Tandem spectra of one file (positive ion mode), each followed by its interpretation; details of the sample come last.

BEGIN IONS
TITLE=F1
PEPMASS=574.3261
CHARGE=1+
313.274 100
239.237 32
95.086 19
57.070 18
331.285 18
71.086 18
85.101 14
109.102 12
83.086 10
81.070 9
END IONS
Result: Tentatively the lipid SQMG 16:0 (C25H48O11S, [M+NH4]+). RT 0.8 min.
Peak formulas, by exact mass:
- 331.285 = C19H39O4+
- 313.274 = C19H37O3+
- 239.237 = C16H31O+
- 109.102 = C8H13+
- 95.086 = C7H11+
- 85.101 = C6H13+
- 83.086 = C6H11+
- 81.070 = C6H9+
- 71.086 = C5H11+
- 57.070 = C4H9+

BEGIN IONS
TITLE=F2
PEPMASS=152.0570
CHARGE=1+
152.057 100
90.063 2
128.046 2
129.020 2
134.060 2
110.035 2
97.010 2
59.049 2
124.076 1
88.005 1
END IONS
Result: The ion is C5H6N5O+. RT 0.8 min.

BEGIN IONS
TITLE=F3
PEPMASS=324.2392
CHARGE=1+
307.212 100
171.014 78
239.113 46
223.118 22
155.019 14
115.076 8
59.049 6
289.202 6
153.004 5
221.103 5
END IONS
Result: Mass differences fit NH3 to 307.212. Low-mass fragments fit 115.076 C6H11O2+, 59.049 C3H7O+. Formula: undetermined. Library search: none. RT 0.9 min.

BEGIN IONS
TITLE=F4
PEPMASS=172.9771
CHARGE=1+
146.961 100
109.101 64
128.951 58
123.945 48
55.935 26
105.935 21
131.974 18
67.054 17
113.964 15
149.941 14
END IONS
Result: Likely iron adduct ion: FeC4H7NO3+. RT 1.0 min.

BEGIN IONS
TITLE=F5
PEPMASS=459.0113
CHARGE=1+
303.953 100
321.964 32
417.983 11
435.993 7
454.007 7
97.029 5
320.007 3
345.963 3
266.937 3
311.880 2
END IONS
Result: Likely inorganic or metal-containing ion. RT 1.0 min.

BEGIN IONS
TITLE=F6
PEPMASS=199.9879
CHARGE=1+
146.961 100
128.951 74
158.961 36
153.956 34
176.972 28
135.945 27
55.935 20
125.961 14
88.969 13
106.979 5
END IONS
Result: Likely inorganic or metal-containing ion. RT 2.3 min.

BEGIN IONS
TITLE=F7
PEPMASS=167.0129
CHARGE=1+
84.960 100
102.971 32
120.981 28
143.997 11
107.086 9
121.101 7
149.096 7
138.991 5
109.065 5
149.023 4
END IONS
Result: Likely inorganic or metal-containing ion. RT 2.5 min.

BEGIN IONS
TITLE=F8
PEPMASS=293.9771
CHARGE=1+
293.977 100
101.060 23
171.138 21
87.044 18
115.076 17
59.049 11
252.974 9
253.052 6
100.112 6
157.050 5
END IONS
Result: The ion is C9H9KN3O2S2+. This ion alone may not settle the call. RT 2.9 min.

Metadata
Instrument: Q Exactive
Study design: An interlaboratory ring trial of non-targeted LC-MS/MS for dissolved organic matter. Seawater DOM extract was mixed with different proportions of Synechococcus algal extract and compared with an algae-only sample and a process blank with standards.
Run type: pooled QC
Method: positive mode, Q Exactive, MS2 DDA
Project: DOM LCMS Interlab Ring Trial - Lab 2
